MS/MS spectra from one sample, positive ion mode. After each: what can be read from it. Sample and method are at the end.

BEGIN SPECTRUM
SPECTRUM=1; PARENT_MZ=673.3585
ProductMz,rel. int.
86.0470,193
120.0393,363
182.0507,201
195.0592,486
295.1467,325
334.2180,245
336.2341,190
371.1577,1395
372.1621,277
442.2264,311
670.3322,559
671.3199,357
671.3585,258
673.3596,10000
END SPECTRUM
Unknown. Observed at 4.3 min.

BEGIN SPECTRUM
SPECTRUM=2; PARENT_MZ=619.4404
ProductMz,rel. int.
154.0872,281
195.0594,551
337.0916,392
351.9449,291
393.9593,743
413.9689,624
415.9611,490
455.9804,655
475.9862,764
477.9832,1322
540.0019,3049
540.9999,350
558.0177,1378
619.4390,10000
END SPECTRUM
By mass alone: 154.0872 C8H12NO2+. Observed at 5.7 min.

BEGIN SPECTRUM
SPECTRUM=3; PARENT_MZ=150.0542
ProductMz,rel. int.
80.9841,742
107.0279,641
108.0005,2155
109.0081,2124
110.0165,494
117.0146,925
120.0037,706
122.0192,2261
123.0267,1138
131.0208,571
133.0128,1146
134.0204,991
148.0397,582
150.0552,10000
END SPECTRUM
Not annotated. Observed at 0.4 min.

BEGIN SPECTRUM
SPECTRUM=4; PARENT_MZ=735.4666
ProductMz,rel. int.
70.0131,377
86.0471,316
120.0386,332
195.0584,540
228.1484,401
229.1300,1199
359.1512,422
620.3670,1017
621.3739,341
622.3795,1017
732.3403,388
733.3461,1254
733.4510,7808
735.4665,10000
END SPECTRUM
Unknown. Observed at 4.3 min.

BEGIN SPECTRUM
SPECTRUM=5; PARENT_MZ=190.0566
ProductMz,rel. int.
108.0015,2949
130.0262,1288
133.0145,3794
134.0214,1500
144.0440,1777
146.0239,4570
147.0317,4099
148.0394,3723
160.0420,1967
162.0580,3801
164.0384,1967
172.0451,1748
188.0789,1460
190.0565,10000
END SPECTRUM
Losses from the precursor: H2O to 172.0451. Observed at 2.9 min.

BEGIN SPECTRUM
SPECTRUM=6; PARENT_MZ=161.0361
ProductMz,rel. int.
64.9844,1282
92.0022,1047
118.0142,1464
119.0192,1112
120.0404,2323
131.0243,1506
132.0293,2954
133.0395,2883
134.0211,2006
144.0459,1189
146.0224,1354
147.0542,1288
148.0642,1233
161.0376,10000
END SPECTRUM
Losses from the precursor: CO to 133.0395, CH2O to 131.0243. Observed at 3.3 min.

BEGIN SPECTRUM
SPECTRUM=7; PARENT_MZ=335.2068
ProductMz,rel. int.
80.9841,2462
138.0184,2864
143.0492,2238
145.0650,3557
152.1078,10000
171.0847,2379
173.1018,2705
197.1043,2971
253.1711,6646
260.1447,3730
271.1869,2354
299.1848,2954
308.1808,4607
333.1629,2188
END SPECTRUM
Losses from the precursor: 2 H2O to 299.1848. By mass alone: 152.1078 C9H14NO+. Observed at 3.8 min.

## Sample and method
Source: Pseudomonas fluorescens
Acquired on: impact HD
Preparation in this study: Extraction with 50% methanol-water; UPLC with Kinetex 1.7 um C18 column (50x2.1 mm); Bruker Maxis Impact Q-TOF, ESI positive mode, MS/MS.
This injection: extract: 50% methanol in water; time: day 4; material: ground coffee culture extract
Data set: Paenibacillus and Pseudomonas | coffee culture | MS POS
